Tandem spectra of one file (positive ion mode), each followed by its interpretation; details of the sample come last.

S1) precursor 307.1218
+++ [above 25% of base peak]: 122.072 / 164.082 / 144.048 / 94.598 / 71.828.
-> Ion C14H19N4O2S+, likely [M]+ of C14H19N4O2S; structure open. Estimated probability 0.99. Eluted at 2.8 min. Energy setting: 50.
Chance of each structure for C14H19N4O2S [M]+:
- CC(=O)Nc1nc(C)ncc1C[n+]1csc(CCO)c1C (in silico), p=20%
- CC(=O)OCCc1sc[n+](Cc2cnc(C)nc2N)c1C, p=9%
- CC(=O)Nc1ccc(C[n+]2csc(CCO)c2C)c(N)n1, p=3%
- none of these, p=68%
Peak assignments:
- 122.072: C6H8N3+
- 144.048: C6H10NOS+
- 164.082: C8H10N3O+

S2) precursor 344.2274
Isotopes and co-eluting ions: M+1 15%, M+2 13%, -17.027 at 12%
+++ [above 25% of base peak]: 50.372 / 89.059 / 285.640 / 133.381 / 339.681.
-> Ion formula probably C14H34NO8+. This scan alone may not settle the call. Much of the strong signal is not assigned to this ion. Eluted at 2.8 min. Energy setting: 50.

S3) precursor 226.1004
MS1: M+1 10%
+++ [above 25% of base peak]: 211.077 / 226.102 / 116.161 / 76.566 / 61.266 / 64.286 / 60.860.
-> The ion is C10H16N3OS+. This scan alone may not settle the call. Much of the strong signal is not assigned to this ion. Eluted at 2.8 min. Energy setting: 50.

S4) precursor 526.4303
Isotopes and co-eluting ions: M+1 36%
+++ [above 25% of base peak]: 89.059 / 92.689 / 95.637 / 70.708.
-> Ion formula probably C27H60NO8+. This scan alone may not settle the call. Much of the strong signal is not assigned to this ion. Eluted at 2.8 min. Energy setting: 50.

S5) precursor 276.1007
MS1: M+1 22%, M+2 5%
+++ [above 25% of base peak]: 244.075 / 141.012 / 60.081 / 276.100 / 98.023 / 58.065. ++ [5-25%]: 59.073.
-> Ion formula probably C10H18N3O4S+. This scan alone may not settle the call. Estimated probability 0.70. Eluted at 2.8 min. Energy setting: 50.
Peak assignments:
- 58.065: C3H8N+
- 60.081: C3H10N+
- 98.023: C4H4NO2+
- 141.012: C5H5N2OS+
- 244.075: C9H14N3O3S+
- 276.100: C10H18N3O4S+ (precursor)

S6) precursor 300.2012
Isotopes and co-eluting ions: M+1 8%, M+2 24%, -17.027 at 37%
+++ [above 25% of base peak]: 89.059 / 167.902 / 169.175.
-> Ion formula probably C12H30NO7+. Another ion of the same compound would help confirm this. Much of the strong signal is not assigned to this ion. Eluted at 2.8 min. Energy setting: 50.

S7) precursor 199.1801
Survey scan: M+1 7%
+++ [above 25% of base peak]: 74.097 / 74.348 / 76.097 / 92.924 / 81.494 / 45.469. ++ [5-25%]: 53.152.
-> Ion C11H23N2O+, likely [M+H]+ of C11H22N2O; structure open. Much of the strong signal is not assigned to this ion. Eluted at 2.8 min. Energy setting: 50.

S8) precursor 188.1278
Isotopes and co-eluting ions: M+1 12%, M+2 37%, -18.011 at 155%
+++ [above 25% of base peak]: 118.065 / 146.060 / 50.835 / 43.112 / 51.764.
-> The ion is C9H18NO3+. This scan alone may not settle the call. Much of the strong signal is not assigned to this ion. Eluted at 2.8 min. Energy setting: 50.

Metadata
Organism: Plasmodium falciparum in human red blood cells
Acquired on: Thermo Orbitrap Exploris 240
Material: red blood cells
Time: 8 h
Dose: 41 µM
Strain: PfD7-GFP
Health: infected
This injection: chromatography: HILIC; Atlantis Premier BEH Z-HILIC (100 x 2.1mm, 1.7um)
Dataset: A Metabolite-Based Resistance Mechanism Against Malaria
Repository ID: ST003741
